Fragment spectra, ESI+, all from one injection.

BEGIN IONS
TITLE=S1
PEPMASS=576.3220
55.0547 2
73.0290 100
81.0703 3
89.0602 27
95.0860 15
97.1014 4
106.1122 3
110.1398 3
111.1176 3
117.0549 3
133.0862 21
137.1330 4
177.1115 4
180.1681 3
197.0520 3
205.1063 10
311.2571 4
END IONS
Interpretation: Fragments with one fitting formula: 133.0862 C6H13O3+, 89.0602 C4H9O2+, 73.0290 C3H5O2+. Possible markers: 133.0862 (polyethylene glycol unit), 89.0602 (polyethylene glycol unit). No formula scored well. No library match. tR 1088 s.

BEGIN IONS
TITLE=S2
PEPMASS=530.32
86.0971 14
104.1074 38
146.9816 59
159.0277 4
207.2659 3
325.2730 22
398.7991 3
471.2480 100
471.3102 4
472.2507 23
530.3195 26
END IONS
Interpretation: Fragments with one fitting formula: 104.1074 C5H14NO+, 86.0971 C5H12N+. Possible markers: 104.1074 (choline). No formula scored well. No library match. tR 1073 s.

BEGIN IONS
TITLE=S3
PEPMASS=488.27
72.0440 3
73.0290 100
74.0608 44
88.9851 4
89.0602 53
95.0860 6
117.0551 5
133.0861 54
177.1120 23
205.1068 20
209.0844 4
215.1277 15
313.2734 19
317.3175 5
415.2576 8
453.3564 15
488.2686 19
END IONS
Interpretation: Fragments with one fitting formula: 133.0861 C6H13O3+, 89.0602 C4H9O2+, 73.0290 C3H5O2+. Possible markers: 133.0861 (polyethylene glycol unit), 89.0602 (polyethylene glycol unit). No formula scored well. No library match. tR 1080 s.

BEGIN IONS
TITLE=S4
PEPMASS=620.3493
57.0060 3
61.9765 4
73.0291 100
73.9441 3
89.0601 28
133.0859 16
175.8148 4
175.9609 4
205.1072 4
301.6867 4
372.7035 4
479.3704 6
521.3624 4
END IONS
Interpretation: Fragments with one fitting formula: 133.0859 C6H13O3+, 89.0601 C4H9O2+, 73.0291 C3H5O2+. Possible markers: 133.0859 (polyethylene glycol unit), 89.0601 (polyethylene glycol unit). No formula scored well. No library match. tR 1081 s.

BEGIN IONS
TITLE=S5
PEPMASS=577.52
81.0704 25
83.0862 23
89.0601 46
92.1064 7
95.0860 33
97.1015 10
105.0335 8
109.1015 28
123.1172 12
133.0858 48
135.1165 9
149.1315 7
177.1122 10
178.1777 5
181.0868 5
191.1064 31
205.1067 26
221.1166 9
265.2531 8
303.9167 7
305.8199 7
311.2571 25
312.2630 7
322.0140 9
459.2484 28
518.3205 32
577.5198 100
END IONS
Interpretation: Fragments with one fitting formula: 109.1015 C8H13+, 95.0860 C7H11+, 89.0601 C4H9O2+. Possible markers: 89.0601 (polyethylene glycol unit). No formula scored well. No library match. tR 1067 s.

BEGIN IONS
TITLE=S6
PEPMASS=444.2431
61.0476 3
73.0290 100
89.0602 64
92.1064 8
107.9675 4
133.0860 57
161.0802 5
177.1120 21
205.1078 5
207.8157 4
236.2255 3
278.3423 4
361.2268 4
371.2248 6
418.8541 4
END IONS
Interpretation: Fragments with one fitting formula: 133.0860 C6H13O3+, 89.0602 C4H9O2+, 73.0290 C3H5O2+. Possible markers: 133.0860 (polyethylene glycol unit), 89.0602 (polyethylene glycol unit). No formula scored well. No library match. tR 1089 s.

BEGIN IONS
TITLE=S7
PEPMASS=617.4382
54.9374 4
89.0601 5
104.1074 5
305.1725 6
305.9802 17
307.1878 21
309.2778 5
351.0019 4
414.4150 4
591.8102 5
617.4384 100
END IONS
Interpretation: Fragments with one fitting formula: 104.1074 C5H14NO+, 89.0601 C4H9O2+. Possible markers: 104.1074 (choline), 89.0601 (polyethylene glycol unit). No formula scored well. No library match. tR 1082 s.

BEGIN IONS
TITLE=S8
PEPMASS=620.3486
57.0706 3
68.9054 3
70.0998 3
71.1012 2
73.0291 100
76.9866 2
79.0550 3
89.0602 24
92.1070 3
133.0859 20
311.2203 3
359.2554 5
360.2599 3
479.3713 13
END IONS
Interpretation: Fragments with one fitting formula: 133.0859 C6H13O3+, 89.0602 C4H9O2+, 73.0291 C3H5O2+. Possible markers: 133.0859 (polyethylene glycol unit), 89.0602 (polyethylene glycol unit). No formula scored well. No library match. tR 1068 s.

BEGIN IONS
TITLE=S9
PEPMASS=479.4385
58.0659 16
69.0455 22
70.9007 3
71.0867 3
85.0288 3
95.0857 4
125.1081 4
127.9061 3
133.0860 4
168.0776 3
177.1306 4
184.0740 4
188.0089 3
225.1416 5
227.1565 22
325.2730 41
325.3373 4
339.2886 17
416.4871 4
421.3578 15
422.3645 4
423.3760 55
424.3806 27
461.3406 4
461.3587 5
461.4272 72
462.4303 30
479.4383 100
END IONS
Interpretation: Fragments with one fitting formula: 133.0860 C6H13O3+, 95.0857 C7H11+, 69.0455 C3H5N2+. No formula scored well. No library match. tR 1076 s.

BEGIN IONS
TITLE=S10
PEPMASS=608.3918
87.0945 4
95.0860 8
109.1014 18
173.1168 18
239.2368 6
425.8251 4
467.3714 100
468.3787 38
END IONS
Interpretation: Fragments with one fitting formula: 109.1014 C8H13+, 95.0860 C7H11+. No formula scored well. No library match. tR 1072 s.

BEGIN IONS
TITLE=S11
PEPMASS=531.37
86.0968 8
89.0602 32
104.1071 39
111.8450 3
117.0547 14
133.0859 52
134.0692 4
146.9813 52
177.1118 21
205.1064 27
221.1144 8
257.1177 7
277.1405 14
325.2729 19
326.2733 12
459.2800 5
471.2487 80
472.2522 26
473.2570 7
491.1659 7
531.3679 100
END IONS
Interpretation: Fragments with one fitting formula: 133.0859 C6H13O3+, 104.1071 C5H14NO+, 89.0602 C4H9O2+. Possible markers: 133.0859 (polyethylene glycol unit), 104.1071 (choline), 89.0602 (polyethylene glycol unit). No formula scored well. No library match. tR 1064 s.

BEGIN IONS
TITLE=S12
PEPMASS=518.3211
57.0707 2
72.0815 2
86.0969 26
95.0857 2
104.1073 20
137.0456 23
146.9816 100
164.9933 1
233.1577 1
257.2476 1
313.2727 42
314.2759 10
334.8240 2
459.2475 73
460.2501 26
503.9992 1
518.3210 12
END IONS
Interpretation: Fragments with one fitting formula: 104.1073 C5H14NO+, 86.0969 C5H12N+. Possible markers: 104.1073 (choline), 86.0969 (leucine or isoleucine immonium). No formula scored well. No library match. tR 1065 s.

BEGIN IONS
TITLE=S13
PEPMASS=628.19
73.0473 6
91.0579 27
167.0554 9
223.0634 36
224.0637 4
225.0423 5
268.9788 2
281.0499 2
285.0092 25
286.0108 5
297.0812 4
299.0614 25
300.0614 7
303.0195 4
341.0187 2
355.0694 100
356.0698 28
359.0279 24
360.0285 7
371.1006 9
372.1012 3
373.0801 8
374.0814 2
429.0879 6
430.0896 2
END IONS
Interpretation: Likely siloxane background ion. (p = 0.95). tR 1086 s.

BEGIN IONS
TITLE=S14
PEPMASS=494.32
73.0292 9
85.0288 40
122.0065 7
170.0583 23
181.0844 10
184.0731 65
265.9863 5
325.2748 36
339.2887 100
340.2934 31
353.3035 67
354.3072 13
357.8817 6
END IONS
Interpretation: Fragments with one fitting formula: 85.0288 C4H5O2+, 73.0292 C3H5O2+. No formula scored well. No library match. tR 1084 s.

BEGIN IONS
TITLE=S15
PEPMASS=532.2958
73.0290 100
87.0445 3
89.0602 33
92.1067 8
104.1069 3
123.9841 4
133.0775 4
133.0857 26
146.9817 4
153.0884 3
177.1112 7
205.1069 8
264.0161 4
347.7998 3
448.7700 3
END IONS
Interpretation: Fragments with one fitting formula: 89.0602 C4H9O2+, 73.0290 C3H5O2+. Possible markers: 89.0602 (polyethylene glycol unit). No formula scored well. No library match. tR 1086 s.

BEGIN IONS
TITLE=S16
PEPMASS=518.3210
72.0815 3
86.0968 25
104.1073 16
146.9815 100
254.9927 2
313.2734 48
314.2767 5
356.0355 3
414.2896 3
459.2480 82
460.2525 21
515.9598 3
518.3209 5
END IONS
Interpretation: Fragments with one fitting formula: 104.1073 C5H14NO+, 86.0968 C5H12N+. Possible markers: 104.1073 (choline), 86.0968 (leucine or isoleucine immonium). No formula scored well. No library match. tR 1078 s.

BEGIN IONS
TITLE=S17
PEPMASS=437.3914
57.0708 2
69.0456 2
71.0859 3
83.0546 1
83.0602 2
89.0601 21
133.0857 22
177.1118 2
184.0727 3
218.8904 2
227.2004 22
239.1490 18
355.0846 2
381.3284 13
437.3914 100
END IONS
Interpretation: Fragments with one fitting formula: 89.0601 C4H9O2+, 83.0602 C4H7N2+, 71.0859 C5H11+. Possible markers: 89.0601 (polyethylene glycol unit). No formula scored well. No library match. tR 1080 s.

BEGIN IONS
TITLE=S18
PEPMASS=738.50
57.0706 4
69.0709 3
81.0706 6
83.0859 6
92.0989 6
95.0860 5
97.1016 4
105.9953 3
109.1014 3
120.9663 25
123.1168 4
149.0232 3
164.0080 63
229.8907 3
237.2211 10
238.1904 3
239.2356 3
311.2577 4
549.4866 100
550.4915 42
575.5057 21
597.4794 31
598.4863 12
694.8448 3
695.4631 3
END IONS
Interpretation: Fragments with one fitting formula: 83.0859 C6H11+, 81.0706 C6H9+. No formula scored well. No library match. tR 1061 s.

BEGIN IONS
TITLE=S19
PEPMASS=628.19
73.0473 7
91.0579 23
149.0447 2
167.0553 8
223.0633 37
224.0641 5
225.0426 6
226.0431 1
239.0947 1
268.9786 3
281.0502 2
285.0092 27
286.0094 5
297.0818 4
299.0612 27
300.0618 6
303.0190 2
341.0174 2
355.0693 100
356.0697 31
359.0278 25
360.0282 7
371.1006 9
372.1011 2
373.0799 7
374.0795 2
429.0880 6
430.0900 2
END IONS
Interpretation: Likely siloxane background ion. (p = 0.95). tR 1064 s.

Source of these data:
Sample origin: Theonella swinhoei
Instrument: Q Exactive
Preparation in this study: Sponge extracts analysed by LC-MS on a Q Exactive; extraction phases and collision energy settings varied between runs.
Sample metadata: material: sponge tissue
Study: Theonella swinhoei (white chemotype)
